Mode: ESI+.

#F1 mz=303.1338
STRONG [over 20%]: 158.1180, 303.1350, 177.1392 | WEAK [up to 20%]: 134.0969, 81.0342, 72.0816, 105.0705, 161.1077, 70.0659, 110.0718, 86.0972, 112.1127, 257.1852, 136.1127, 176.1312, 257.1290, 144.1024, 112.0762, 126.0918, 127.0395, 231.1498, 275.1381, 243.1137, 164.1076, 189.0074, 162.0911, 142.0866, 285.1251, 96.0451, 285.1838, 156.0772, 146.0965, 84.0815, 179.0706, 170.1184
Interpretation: Tentative composition C16H19N2O4+. Retention 398 s.

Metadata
Source given for the study: cereal vinegar sediment (food)
MS platform: Q Exactive HF-X
Study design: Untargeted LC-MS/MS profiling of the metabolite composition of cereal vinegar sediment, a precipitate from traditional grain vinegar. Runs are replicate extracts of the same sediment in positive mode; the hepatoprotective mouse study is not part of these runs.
Method: positive mode, HSS T3, Q Exactive HF-X
Material: cereal vinegar sediment
Extract: 80% methanol
Title: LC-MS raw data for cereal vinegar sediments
